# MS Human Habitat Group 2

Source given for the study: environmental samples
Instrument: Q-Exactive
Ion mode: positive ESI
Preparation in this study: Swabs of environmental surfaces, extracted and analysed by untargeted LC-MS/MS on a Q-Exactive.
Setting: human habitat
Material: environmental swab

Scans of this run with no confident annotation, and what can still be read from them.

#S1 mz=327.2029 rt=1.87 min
over 50%: 89.0602 [C4H9O2+], 133.0860 | 20 to 50%: 197.0807 | 5 to 20%: 221.0807, 194.0573, 251.0910, 209.0806, 107.0495 [C7H7O+], 177.1122 [C8H17O4+], 103.0393 [C4H7O3+], 236.0676, 275.0908, 90.0635, 134.0893, 311.1151 | up to 5%: 223.0996, 206.0602, 293.1016, 185.0808, 182.0574, 247.1001, 85.0289, 95.0497, 99.0445, 263.0918, 178.0625, 309.1717, 109.0651
Tentatively heptaethylene glycol, OCCOCCOCCOCCOCCOCCOCCO (C14H30O8, [M+H]+). A better scan would help confirm this. Confidence 0.61.
Structure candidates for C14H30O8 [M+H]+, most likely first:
  heptaethylene glycol, OCCOCCOCCOCCOCCOCCOCCO: 0.61
  none of these: 0.39

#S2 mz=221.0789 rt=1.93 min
over 50%: 221.0784 [C10H14NaO4+ precursor], 123.0806 | 20 to 50%: 165.0910, 163.1117, 161.0961, 91.0548 [C7H7+] | 5 to 20%: 95.0495 [C6H7O+], 99.0445 [C5H7O2+], 85.0290 [C4H5O2+], 145.1012, 203.1068, 163.0753 [C10H11O2+ loss of H3NaO2], 95.0859 [C7H11+], 109.0662, 119.0857 [C9H11+], 135.0806, 175.0755, 137.0961 [C9H13O+ loss of CHNaO3], 205.1220, 105.0702 [C8H9+], 133.1012, 175.1116, 137.0601 [C8H9O2+ loss of C2H5NaO2], 97.0290 [C5H5O2+], 93.0703 [C7H9+], 121.0652 [C8H9O+], 177.0905, 151.0757 [C9H11O2+ loss of CH3NaO2]
Ion C10H14NaO4+, likely [M+Na]+ of C10H14O4; structure open. Confidence 0.80.
Structure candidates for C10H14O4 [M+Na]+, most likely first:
  Guaifenesin, COc1ccccc1OCC(O)CO: 0.08
  Stagonolide d, CC1OC(=O)CCC(O)C=CC2OC12: 0.05
  none of these: 0.87

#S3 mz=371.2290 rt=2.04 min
over 50%: 89.0602 [C4H9O2+ from *CCOCCO], 133.0859 | 5 to 20%: 177.1118 [C8H17O4+ from *CCOCCOCCOCCO], 87.0447 [C4H7O2+], 86.0970 | up to 5%: 90.0635, 134.0895, 149.0960, 99.0445, 95.0498, 123.0819, 109.0662, 95.0868, 123.0450, 189.1286, 84.0820, 167.0723, 328.1412, 153.0925, 107.0714, 190.1331, 353.1992, 111.0816, 207.1402, 137.0612, 109.0294, 85.0295, 137.0973
Likely Octaethylene glycol, OCCOCCOCCOCCOCCOCCOCCOCCO (C16H34O9, [M+H]+). Confidence 0.89.
Structure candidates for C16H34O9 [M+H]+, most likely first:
  Octaethylene glycol, OCCOCCOCCOCCOCCOCCOCCOCCO: 0.89
  none of these: 0.11

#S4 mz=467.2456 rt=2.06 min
over 50%: 467.2461 [C19H40NaO11+ precursor] | 5 to 20%: 213.1120 [C11H17O4+], 167.0701 [C9H11O3+], 163.0752 [C10H11O2+], 287.1485, 195.1015 [C11H15O3+], 232.0703 | up to 5%: 214.1154, 288.1522, 107.0495 [C7H7O+], 168.0734, 135.0804, 164.0787, 211.0965 [C11H15O4+], 209.0804 [C11H13O4+], 196.1046, 181.0494 [C9H9O4+], 155.0702 [C8H11O3+], 438.1569, 85.0289 [C4H5O2+], 185.0447 [C8H9O5+], 259.0823, 193.0885, 123.0455, 307.1195, 181.0881, 215.1201, 113.0223
Ion C19H40NaO11+, likely [M+Na]+ of C19H40O11; structure open. Another ion of the same compound would help confirm this. Confidence 0.88.

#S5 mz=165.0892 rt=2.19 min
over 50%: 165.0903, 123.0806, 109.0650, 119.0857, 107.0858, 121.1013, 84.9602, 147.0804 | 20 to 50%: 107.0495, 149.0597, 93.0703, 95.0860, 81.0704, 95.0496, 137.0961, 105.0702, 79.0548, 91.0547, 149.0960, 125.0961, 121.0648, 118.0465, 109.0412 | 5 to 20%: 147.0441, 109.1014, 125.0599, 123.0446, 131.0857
Small ions: 131.0857 C10H11+, 125.0599 C7H9O2+, 121.0648 C8H9O+, 119.0857 C9H11+, 109.1014 C8H13+, 109.0650 C7H9O+, 107.0495 C7H7O+, 95.0860 C7H11+, 95.0496 C6H7O+, 93.0703 C7H9+, 91.0547 C7H7+, 81.0704 C6H9+. No confident formula. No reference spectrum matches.

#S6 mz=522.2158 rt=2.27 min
over 50%: 211.0964 [C11H15O4+] | 5 to 20%: 212.0998, 267.1562, 279.1202 | up to 5%: 181.0491 [C9H9O4+], 85.0289, 97.0288, 133.0493, 137.0598, 151.0391, 115.0391, 145.0497, 155.0722, 127.0405, 447.3538, 277.1081, 213.1041, 167.0726, 281.1409, 123.0455
Ion formula probably C22H36NO13+. Confidence 0.53.

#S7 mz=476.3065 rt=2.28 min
over 50%: 89.0602 [C4H9O2+], 133.0859 | 20 to 50%: 115.0392 [C5H7O3+], 107.0494 [C7H7O+], 133.0495 [C5H9O4+], 177.1120 [C8H17O4+], 87.0445 [C4H7O2+] | 5 to 20%: 97.0288 [C5H5O2+], 459.2798 [C20H43O11+ loss of NH3], 149.0960, 149.0596 [C9H9O2+], 85.0290 [C4H5O2+], 145.0495 [C6H9O4+], 173.0961 [C12H13O+], 150.0759 [C5H12NO4+], 203.0700 [C12H11O3+] | up to 5%: 90.0635, 134.0892, 191.1065 [C12H15O2+], 245.1170 [C15H17O3+], 460.2827, 127.0388 [C6H7O3+], 215.1065, 173.0594, 221.1380, 447.3461, 267.1567, 131.0703
Tentatively decaethylene glycol, OCCOCCOCCOCCOCCOCCOCCOCCOCCOCCO (C20H42O11, [M+NH4]+). Confidence 0.52.
Structure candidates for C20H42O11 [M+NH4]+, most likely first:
  decaethylene glycol, OCCOCCOCCOCCOCCOCCOCCOCCOCCOCCO: 0.52
  none of these: 0.48

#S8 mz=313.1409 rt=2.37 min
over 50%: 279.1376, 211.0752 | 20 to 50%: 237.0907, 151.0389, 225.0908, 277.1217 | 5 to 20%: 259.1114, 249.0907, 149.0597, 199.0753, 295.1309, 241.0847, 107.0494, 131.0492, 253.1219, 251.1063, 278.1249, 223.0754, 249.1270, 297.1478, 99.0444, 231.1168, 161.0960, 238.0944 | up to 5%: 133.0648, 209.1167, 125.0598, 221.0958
Reads as metal adduct ion. Confidence 0.61.

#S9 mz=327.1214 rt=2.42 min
over 50%: 211.0751 [C14H11O2+], 225.0907 [C15H13O2+] | 5 to 20%: 309.1115 [C19H17O4+ loss of H2O], 212.0784, 226.0941, 263.1062 [C18H15O2+ loss of CH2O2 + H2O], 291.1010 [C19H15O3+ loss of 2 H2O], 175.0388 [C10H7O3+], 249.0905 [C17H13O2+ loss of C2H6O3], 223.0751 [C15H11O2+], 253.0855 [C16H13O3+ loss of C3H6O2], 267.1011 [C17H15O3+ loss of C2H4O2], 273.0905 [C19H13O2+ loss of 3 H2O], 245.0957 [C18H13O+ loss of CH6O4] | up to 5%: 310.1148, 292.1044, 264.1096, 183.0802, 207.0804, 231.0802, 147.0440, 199.0752, 250.0938, 248.0821, 265.0857, 224.0788, 254.0889, 281.1171
Ion C19H19O5+, likely [M+H]+ of C19H18O5; structure open. Confidence 0.87.
Structure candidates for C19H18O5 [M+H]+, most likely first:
  O=C1CCc2ccc(O)c(c2)-c2cc(ccc2O)CCC(=O)C1O: 0.11
  none of these: 0.89

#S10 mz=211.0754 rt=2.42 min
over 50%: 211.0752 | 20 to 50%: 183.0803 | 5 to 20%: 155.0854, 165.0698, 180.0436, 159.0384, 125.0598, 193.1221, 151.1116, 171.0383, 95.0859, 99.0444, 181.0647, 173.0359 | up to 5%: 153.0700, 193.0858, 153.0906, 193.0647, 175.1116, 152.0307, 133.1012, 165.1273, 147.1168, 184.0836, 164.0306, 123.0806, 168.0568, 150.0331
Ion formula probably C14H11O2+.

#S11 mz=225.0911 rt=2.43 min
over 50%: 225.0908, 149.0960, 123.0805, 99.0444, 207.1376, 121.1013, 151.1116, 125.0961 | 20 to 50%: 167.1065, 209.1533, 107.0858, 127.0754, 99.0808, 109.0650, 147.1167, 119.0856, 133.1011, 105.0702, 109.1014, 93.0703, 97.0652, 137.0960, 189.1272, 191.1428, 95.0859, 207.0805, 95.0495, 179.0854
Ion formula probably C15H13O2+. This spectrum alone may not be enough to confirm it.

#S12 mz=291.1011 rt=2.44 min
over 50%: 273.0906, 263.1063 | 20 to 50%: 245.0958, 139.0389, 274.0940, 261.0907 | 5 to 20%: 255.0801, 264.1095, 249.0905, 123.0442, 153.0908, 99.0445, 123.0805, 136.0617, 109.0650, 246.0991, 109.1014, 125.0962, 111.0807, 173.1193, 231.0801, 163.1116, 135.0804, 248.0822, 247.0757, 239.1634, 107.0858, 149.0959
Mass differences fit H2O to 273.0906, CO to 263.1063, CH2O to 261.0907, CH2O2 to 245.0958. Tentative formulas, best first: C19H15O3+ (79% of fragment height); C11H19N2O5S+ (79% of fragment height). If C19H15O3+: main product ions: 273.0906 C19H13O2+, 263.1063 C18H15O2+, 261.0907 C18H13O2+, 255.0801 C19H11O+, 249.0905 C17H13O2+, 247.0757 C17H11O2+, 245.0958 C18H13O+, 231.0801 C17H11O+, 139.0389 C7H7O3+, 123.0442 C7H7O2+, 109.0650 C7H9O+, 99.0445 C5H7O2+. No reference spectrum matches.

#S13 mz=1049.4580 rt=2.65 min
over 50%: 137.0597 [C8H9O2+], 163.0752 [C10H11O2+] | 20 to 50%: 327.1587 [C20H23O4+], 133.0648 [C9H9O+], 295.1325 [C19H19O3+] | 5 to 20%: 328.1621, 151.0753 [C9H11O2+], 138.0630, 203.1065 [C13H15O2+], 345.1692 [C20H25O5+], 131.0491 [C9H7O+], 164.0787 | up to 5%: 189.0909 [C12H13O2+], 296.1359, 135.0804, 263.1064, 121.0650, 145.0648, 103.0545, 175.0754, 147.0805, 149.0596, 134.0679, 177.0910, 527.2453, 171.0799, 346.1731, 221.1168
Ion formula probably C52H73O22+. Confidence 0.89.
Structure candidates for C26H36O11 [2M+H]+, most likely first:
  Secoisolariciresinol monoglucoside, COc1cc(CC(CO)C(COC2OC(CO)C(O)C(O)C2O)Cc2ccc(O)c(OC)c2)ccc1O: 0.30
  COc1cc(CC(CO)C(CO)Cc2ccc(OC3OC(CO)C(O)C(O)C3O)c(OC)c2)ccc1O: 0.03
  none of these: 0.67

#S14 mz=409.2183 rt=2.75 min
over 50%: 409.2197 [C20H34NaO7+ precursor] | 5 to 20%: 391.2093 [C20H32NaO6+ loss of H2O] | up to 5%: 99.0445 [C5H7O2+], 125.0961, 123.0807, 392.2129, 95.0496 [C6H7O+], 109.0651 [C7H9O+], 107.0858 [C8H11+], 135.0804, 153.0910 [C9H13O2+], 85.0654 [C5H9O+], 393.2291, 93.0702 [C7H9+], 165.0911 [C10H13O2+], 95.0860 [C7H11+], 109.1015 [C8H13+], 149.0959, 111.0808 [C7H11O+], 81.0704 [C6H9+], 167.0699 [C9H11O3+], 97.0653 [C6H9O+], 121.1028, 163.1116 [C11H15O+], 127.1118 [C8H15O+], 145.1011 [C11H13+], 127.0756 [C7H11O2+], 151.0754 [C9H11O2+]
Ion C20H34NaO7+, likely [M+Na]+ of C20H34O7; structure open. Confidence 0.86.

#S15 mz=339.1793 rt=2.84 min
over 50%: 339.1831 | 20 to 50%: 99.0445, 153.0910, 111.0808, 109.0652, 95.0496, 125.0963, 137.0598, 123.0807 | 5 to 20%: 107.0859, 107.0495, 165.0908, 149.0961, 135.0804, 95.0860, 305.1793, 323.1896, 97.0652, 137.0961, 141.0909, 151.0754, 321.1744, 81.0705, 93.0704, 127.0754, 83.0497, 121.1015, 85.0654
Tentative formulas, best first: C18H27O6+ (92% of fragment height). If C18H27O6+: peaks explained: 165.0908 C10H13O2+, 153.0910 C9H13O2+, 151.0754 C9H11O2+, 141.0909 C8H13O2+, 137.0961 C9H13O+, 137.0598 C8H9O2+, 127.0754 C7H11O2+, 111.0808 C7H11O+, 109.0652 C7H9O+, 107.0859 C8H11+, 107.0495 C7H7O+, 99.0445 C5H7O2+, 97.0652 C6H9O+, 95.0860 C7H11+, 95.0496 C6H7O+, 93.0704 C7H9+, 85.0654 C5H9O+, 83.0497 C5H7O+, 81.0705 C6H9+. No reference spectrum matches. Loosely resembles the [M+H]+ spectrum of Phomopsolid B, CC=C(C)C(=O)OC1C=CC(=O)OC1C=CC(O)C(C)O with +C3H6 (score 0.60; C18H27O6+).

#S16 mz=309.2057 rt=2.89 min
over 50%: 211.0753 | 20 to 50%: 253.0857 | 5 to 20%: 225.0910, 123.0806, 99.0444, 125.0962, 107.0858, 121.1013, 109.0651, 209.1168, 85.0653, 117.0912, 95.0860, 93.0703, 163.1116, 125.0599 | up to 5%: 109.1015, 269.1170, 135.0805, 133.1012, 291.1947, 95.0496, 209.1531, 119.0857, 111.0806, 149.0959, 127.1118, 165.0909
Ion C18H29O4+, likely [M+H]+ of C18H28O4; structure open. Much of the strong signal is not assigned to this ion.

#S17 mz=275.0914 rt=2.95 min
over 50%: 107.0495 [C7H7O+ hydroxybenzyl] | 5 to 20%: 169.0495 [C8H9O4+ from *CC(=O)c1c(O)cc(O)cc1O], 233.0782, 99.0445 [C5H7O2+], 108.0528, 232.1805, 123.0806, 165.0908 | up to 5%: 95.0860 [C7H11+], 119.0857 [C9H11+], 135.0805, 147.1167, 133.1013, 107.0859, 234.0822, 171.1167, 109.0651, 95.0608, 137.0961, 93.0703, 105.0702, 189.1272, 159.1168, 81.0706, 95.0496, 145.1015, 109.1015, 147.0802
Likely phloretin, O=C(CCc1ccc(O)cc1)c1c(O)cc(O)cc1O (C15H14O5, [M+H]+). Confidence 0.84.
Structure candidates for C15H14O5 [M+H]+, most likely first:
  phloretin, O=C(CCc1ccc(O)cc1)c1c(O)cc(O)cc1O: 0.84
  none of these: 0.16

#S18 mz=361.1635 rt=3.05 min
over 50%: 167.0702 [C9H11O3+], 181.0858 [C10H13O3+] | 20 to 50%: 189.0910 [C12H13O2+], 125.0963, 361.1677 [C20H25O6+ precursor], 99.0445 [C5H7O2+], 107.0858 [C8H11+], 109.0651 [C7H9O+], 95.0496 [C6H7O+], 181.0495 [C9H9O4+], 93.0704 [C7H9+], 101.0602 [C5H9O2+], 123.0806, 163.0755 [C10H11O2+], 135.0805 | 5 to 20%: 285.1114 [C17H17O4+ loss of C3H8O2], 127.0754 [C7H11O2+], 95.0860 [C7H11+], 143.1066 [C8H15O2+], 151.0753 [C9H11O2+], 83.0497 [C5H7O+], 149.0960, 121.0650 [C8H9O+], 125.0598 [C7H9O2+], 309.2057, 137.0599 [C8H9O2+], 119.0857 [C9H11+], 153.0909 [C9H13O2+]
Ion formula probably C20H25O6+. A better scan would help confirm this. Confidence 0.86.

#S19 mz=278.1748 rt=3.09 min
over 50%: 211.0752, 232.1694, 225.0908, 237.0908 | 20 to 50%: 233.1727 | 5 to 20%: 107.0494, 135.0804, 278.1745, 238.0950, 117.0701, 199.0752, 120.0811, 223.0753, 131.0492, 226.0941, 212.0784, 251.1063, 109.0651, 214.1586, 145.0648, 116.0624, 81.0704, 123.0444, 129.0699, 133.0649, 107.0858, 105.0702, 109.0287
Ion C16H24NO3+, likely [M+H]+ of C16H23NO3; structure open. Much of the strong signal is not assigned to this ion.
